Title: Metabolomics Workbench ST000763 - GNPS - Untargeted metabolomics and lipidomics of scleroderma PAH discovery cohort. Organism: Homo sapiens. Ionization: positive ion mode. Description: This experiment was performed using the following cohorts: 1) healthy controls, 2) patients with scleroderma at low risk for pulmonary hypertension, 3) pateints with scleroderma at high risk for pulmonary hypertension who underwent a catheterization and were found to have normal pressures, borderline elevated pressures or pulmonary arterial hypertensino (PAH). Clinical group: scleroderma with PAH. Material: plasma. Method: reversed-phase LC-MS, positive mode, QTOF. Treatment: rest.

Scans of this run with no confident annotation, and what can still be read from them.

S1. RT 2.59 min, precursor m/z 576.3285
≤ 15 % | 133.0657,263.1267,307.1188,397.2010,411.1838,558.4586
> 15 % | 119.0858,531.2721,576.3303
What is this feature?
Mass differences fit C2H7N to 531.2721. Small ions: 119.0858 C9H11+.

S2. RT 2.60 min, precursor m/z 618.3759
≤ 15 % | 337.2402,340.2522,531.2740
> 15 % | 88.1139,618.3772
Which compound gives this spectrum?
Tentative composition C29H58NNaO9P+. This ion alone may not settle the call.

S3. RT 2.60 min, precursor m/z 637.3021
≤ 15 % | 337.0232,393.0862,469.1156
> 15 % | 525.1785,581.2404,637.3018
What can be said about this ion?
Tentative composition C33H51O8P2+. This ion alone may not settle the call.
Peak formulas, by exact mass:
  m/z 337.0232 C11H15O8P2+
  m/z 393.0862 C15H23O8P2+
  m/z 469.1156 C21H27O8P2+
  m/z 525.1785 C25H35O8P2+
  m/z 581.2404 C29H43O8P2+
  m/z 637.3018 precursor

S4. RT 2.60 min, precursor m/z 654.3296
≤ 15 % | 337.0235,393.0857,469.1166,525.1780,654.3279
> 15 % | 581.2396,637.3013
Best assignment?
Tentatively CC(C)(C)c1ccc(OP2(=O)OCC3(CO2)COP(=O)(Oc2ccc(C(C)(C)C)cc2C(C)(C)C)OC3)c(C(C)(C)C)c1 (C33H50O8P2, [M+NH4]+).
Peak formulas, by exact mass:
  m/z 337.0235 C11H15O8P2+
  m/z 393.0857 C15H23O8P2+
  m/z 525.1780 C25H35O8P2+
  m/z 581.2396 C29H43O8P2+
  m/z 637.3013 C33H51O8P2+
  m/z 654.3279 precursor
Candidates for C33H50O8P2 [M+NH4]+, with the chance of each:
  CC(C)(C)c1ccc(OP2(=O)OCC3(CO2)COP(=O)(Oc2ccc(C(C)(C)C)cc2C(C)(C)C)OC3)c(C(C)(C)C)c1 0.63
  not listed 0.37

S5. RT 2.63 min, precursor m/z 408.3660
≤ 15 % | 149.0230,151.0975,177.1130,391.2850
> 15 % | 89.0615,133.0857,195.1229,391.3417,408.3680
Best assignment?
[M+NH4]+ of C22H46O5; a weak lead is 2-[2-[2-(2-tetradecoxyethoxy)ethoxy]ethoxy]ethanol, CCCCCCCCCCCCCCOCCOCCOCCOCCO or something close to it. Likely class: Organooxygen compounds.
Peak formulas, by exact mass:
  m/z 195.1229 C8H19O5+
  m/z 391.3417 C22H47O5+
  m/z 408.3680 precursor
Candidates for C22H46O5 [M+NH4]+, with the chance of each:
  2-[2-[2-(2-tetradecoxyethoxy)ethoxy]ethoxy]ethanol, CCCCCCCCCCCCCCOCCOCCOCCOCCO 0.51
  not listed 0.49

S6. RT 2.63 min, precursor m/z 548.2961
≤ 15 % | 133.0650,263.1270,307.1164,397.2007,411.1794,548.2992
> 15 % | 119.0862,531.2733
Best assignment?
Ion C33H42NO6+, likely [M+NH4]+ of C33H38O6; structure open.
Peak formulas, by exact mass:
  m/z 119.0862 C9H11+
  m/z 133.0650 C9H9O+
  m/z 263.1270 C15H19O4+
  m/z 397.2007 C24H29O5+
  m/z 411.1794 C24H27O6+
  m/z 531.2733 C33H39O6+
  m/z 548.2992 precursor

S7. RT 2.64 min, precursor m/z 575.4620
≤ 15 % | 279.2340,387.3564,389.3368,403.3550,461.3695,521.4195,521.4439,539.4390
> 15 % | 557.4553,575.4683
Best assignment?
Tentative composition C36H63O5+. This scan alone may not settle the call.
Peak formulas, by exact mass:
  m/z 279.2340 C18H31O2+
  m/z 403.3550 C27H47O2+
  m/z 521.4195 C32H57O5+
  m/z 557.4553 C36H61O4+
  m/z 575.4683 precursor

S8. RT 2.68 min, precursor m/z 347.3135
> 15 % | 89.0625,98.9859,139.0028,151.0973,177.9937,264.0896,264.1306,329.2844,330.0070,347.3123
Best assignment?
The ion is C20H43O4+. This scan alone may not settle the call.

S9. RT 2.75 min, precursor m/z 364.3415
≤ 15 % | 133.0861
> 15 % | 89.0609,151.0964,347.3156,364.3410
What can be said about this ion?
Likely 2-[2-(2-tetradecoxyethoxy)ethoxy]ethanol, CCCCCCCCCCCCCCOCCOCCOCCO or a close isomer (C20H42O4, [M+NH4]+). Likely class: Organooxygen compounds.
Peak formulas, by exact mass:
  m/z 151.0964 C6H15O4+
  m/z 347.3156 C20H43O4+
  m/z 364.3410 precursor
Candidates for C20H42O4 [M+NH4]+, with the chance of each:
  2-[2-(2-tetradecoxyethoxy)ethoxy]ethanol, CCCCCCCCCCCCCCOCCOCCOCCO 0.72
  not listed 0.28

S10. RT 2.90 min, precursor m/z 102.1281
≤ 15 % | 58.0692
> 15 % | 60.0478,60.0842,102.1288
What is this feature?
Tentative composition C6H16N+.

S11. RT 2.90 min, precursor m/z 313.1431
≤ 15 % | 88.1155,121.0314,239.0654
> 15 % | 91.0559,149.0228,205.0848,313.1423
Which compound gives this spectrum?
Likely Benzyl butyl phthalate, CCCCOC(=O)c1ccccc1C(=O)OCc1ccccc1 or a close isomer (C19H20O4, [M+H]+). This scan alone may not settle the call.
Peak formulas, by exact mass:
  m/z 149.0228 C8H5O3+
  m/z 205.0848 C12H13O3+
  m/z 313.1423 precursor
Candidates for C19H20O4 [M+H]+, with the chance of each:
  Benzyl butyl phthalate, CCCCOC(=O)c1ccccc1C(=O)OCc1ccccc1 0.80
  not listed 0.20

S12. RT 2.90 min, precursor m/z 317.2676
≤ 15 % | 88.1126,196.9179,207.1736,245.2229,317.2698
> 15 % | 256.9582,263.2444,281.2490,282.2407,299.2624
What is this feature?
Ion C18H37O4+, likely [M+H]+ of C18H36O4; structure open.

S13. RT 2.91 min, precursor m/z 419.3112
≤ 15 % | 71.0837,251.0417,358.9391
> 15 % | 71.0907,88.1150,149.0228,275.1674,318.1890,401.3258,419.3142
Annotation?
Tentative composition C26H43O4+. This scan alone may not settle the call.

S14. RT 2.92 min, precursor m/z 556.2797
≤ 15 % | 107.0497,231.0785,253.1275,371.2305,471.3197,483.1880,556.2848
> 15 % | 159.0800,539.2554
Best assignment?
Mass differences fit NH3 to 539.2554. Ranked ion formulas (unconfirmed): C31H37F3N3O3+ (81% of fragment height).

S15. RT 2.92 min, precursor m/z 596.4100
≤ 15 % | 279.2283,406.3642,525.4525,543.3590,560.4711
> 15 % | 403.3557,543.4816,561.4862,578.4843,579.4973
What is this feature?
Tentative composition C33H58NO8+. This scan alone may not settle the call. Much of the strong signal is not assigned to this ion.

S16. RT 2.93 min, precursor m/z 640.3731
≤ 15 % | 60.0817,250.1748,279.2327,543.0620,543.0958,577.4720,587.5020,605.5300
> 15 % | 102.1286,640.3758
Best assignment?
Small ions: 102.1286 C6H16N+, 60.0817 C3H10N+.

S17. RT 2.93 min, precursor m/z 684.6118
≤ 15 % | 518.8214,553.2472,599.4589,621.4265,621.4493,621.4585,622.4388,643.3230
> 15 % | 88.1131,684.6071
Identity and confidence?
Small ions: 88.1131 C5H14N+.

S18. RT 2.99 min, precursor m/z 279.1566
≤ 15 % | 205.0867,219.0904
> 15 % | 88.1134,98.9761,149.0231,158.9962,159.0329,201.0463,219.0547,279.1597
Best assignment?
Reads as calcium adduct ion (CaC10H27N2O4+).

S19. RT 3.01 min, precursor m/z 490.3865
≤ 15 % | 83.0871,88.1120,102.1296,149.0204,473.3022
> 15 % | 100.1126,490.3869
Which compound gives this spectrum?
Ion C30H52NO4+, likely [M+H]+ of C30H51NO4; structure open.
Peak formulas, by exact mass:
  m/z 88.1120 C5H14N+
  m/z 100.1126 C6H14N+
  m/z 490.3869 precursor

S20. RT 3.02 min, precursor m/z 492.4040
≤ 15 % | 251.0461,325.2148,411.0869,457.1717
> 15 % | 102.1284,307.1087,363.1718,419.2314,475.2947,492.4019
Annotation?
Tentative composition C30H54NO4+. This spectrum alone may not be enough to confirm it.

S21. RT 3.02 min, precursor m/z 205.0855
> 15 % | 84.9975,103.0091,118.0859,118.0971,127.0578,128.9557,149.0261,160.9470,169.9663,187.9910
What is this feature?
Small ions: 118.0971 C4H12N3O+.

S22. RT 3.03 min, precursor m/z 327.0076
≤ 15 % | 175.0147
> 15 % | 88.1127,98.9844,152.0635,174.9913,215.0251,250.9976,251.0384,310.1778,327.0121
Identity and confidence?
The ion is C9H19Cl3O4P+. This scan alone may not settle the call.

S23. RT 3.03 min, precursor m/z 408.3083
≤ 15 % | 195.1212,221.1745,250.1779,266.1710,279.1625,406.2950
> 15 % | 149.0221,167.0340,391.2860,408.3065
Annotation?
Ion C24H42NO4+, likely [M+NH4]+ of C24H38O4; structure open.

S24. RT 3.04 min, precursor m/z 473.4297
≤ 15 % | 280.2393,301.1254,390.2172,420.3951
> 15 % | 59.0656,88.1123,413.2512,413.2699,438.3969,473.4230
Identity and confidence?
Mass differences fit H2O + NH3 to 438.3969. Small ions: 88.1123 C5H14N+.

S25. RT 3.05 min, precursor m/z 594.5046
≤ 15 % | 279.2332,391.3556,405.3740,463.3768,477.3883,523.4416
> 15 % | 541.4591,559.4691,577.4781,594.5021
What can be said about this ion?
Ion C36H68NO5+, likely [M+NH4]+ of C36H64O5; structure open.
Peak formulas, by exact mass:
  m/z 279.2332 C18H31O2+
  m/z 391.3556 C26H47O2+
  m/z 405.3740 C27H49O2+
  m/z 541.4591 C36H61O3+
  m/z 559.4691 C36H63O4+

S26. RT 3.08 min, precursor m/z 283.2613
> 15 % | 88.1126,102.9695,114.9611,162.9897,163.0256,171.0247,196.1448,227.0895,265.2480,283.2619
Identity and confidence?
Tentative composition C18H35O2+.

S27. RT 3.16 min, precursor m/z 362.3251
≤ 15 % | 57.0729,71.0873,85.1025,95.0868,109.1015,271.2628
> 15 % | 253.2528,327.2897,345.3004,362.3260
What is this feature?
Probably MG 17:0, C20H40O4, as [M+NH4]+.
Peak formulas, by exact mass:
  m/z 253.2528 C17H33O+
  m/z 271.2628 C17H35O2+
  m/z 327.2897 C20H39O3+
  m/z 345.3004 C20H41O4+
  m/z 362.3260 precursor

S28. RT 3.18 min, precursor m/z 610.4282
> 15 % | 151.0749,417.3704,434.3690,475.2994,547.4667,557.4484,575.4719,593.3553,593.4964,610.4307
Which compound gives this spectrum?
Ion C34H60NO8+, likely [M+NH4]+ of C34H56O8; structure open.

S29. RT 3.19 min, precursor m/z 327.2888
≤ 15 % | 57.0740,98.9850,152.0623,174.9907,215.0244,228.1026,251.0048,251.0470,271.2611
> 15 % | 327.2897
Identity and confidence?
Tentative composition C20H39O3+. This ion alone may not settle the call.

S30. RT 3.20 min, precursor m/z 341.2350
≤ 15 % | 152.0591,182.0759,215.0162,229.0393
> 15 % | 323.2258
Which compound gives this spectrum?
Reads as calcium adduct ion (CaC18H37O3+).

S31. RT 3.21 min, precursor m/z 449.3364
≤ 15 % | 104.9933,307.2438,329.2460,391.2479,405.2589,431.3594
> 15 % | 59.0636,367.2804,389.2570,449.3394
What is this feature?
Tentative composition C26H45N2O4+. This ion alone may not settle the call.

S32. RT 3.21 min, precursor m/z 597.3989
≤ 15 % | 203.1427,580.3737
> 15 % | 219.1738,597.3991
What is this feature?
Mass differences fit NH3 to 580.3737. Ranked ion formulas (unconfirmed): C34H53N4O5+ (100% of fragment height).

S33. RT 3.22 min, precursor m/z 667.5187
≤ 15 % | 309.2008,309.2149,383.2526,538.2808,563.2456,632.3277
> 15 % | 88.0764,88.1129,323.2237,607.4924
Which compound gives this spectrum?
Small ions: 88.1129 C5H14N+, 88.0764 C4H10NO+.

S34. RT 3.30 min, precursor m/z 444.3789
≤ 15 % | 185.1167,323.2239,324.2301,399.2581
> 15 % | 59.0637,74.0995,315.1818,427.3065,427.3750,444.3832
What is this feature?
No confident match or formula.
